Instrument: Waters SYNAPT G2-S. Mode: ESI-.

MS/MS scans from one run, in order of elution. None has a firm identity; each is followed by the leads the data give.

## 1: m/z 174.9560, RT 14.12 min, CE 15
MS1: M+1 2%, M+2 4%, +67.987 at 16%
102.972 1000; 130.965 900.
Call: Reads as inorganic or metal-containing ion. A better scan would help confirm this.

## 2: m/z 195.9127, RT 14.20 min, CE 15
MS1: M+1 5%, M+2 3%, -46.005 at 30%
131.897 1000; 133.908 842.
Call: Best ion formula, uncertain: C5HCl3NO-. A better scan would help confirm this. Much of the strong signal is not assigned to this ion.

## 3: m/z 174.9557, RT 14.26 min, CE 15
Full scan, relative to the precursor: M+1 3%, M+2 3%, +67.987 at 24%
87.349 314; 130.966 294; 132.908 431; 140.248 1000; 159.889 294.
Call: Best ion formula, uncertain: CH5O6P2-. Much of the strong signal is not assigned to this ion.

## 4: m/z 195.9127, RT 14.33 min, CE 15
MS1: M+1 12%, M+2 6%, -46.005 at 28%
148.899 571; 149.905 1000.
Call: Best ion formula, uncertain: C5HCl3NO-. A better scan would help confirm this.

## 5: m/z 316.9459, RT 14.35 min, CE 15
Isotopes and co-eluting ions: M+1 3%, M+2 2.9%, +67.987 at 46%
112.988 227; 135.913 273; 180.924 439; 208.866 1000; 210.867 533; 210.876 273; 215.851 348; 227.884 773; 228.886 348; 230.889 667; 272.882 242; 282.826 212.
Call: Reads as inorganic or metal-containing ion. A better scan would help confirm this.

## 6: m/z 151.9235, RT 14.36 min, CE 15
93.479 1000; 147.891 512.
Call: Reads as inorganic or metal-containing ion. A better scan would help confirm this.

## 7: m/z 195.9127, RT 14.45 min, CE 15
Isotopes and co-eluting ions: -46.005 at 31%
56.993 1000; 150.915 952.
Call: Best ion formula, uncertain: C5HCl3NO-. A better scan would help confirm this. Much of the strong signal is not assigned to this ion.

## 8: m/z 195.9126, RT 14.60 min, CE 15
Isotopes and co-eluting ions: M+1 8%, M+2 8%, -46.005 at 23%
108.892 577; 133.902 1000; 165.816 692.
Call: Best ion formula, uncertain: C5HCl3NO-. Much of the strong signal is not assigned to this ion.

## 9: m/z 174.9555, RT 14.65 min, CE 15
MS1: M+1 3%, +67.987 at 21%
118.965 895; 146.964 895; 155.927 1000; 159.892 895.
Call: Reads as inorganic or metal-containing ion. A better scan would help confirm this.

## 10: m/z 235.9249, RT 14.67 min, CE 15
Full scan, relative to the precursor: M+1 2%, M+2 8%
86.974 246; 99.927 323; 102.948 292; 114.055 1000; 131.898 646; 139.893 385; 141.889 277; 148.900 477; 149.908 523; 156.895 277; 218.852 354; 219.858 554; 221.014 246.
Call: Reads as inorganic or metal-containing ion. A better scan would help confirm this.
